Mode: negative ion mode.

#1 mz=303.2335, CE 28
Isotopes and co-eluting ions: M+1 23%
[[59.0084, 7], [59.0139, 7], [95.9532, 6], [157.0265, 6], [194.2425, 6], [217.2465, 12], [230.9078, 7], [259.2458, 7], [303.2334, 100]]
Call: Best ion formula, uncertain: C20H31O2-. This scan alone may not settle the call. Eluted at 526 s.

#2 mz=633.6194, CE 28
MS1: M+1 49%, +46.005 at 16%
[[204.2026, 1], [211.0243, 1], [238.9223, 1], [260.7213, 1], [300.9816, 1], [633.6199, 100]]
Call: Likely inorganic or metal-containing ion. Eluted at 541 s.

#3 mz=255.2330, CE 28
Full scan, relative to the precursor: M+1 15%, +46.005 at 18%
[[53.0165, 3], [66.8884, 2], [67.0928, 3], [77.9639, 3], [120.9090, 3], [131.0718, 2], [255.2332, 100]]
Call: Best ion formula, uncertain: C16H31O2-. May be an in-source fragment. Eluted at 509 s.

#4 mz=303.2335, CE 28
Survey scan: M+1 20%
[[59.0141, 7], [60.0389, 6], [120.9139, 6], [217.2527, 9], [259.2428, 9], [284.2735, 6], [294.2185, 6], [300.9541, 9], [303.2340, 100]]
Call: Best ion formula, uncertain: C20H31O2-. May be an in-source fragment. Eluted at 508 s.

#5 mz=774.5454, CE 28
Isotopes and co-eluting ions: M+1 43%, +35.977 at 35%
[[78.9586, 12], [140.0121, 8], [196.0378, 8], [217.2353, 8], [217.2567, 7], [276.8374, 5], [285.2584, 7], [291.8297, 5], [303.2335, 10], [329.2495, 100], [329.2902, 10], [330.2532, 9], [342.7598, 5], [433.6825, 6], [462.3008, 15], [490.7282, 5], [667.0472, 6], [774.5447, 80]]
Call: Tentatively the lipid PE O-40:7 (C45H78NO7P, [M-H]-). Eluted at 522 s.
Annotated peaks: 78.9586 O3P-; 140.0121 C2H7NO4P-; 196.0378 C5H11NO5P-; 285.2584 C21H33-; 303.2335 C20H31O2-; 329.2495 C22H33O2-; 462.3008 C23H45NO6P-; 774.5447 precursor

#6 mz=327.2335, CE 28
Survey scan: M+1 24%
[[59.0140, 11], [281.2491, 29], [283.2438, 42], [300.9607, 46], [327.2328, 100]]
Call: Ion formula C22H31O2-; adduct and structure open. May be an in-source fragment. Eluted at 510 s.

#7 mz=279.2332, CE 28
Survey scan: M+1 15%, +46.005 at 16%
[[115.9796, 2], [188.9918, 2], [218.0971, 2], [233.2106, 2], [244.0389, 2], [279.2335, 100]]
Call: Best ion formula, uncertain: C18H31O2-. May be an in-source fragment. Eluted at 524 s.

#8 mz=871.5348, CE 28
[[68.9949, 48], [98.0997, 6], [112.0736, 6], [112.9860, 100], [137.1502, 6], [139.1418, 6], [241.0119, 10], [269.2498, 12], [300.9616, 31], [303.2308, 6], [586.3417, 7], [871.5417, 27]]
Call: Best ion formula, uncertain: C46H80O13P-. Some main peaks are unassigned, so the spectrum may be mixed. Eluted at 511 s.

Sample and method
Organism: Mus musculus
Acquired on: Thermo Q Exactive HF hybrid Orbitrap
Preparation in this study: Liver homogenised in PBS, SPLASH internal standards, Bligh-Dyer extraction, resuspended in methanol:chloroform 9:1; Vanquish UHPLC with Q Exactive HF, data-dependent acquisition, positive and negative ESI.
Medium: standard chow diet
Material: liver
Title: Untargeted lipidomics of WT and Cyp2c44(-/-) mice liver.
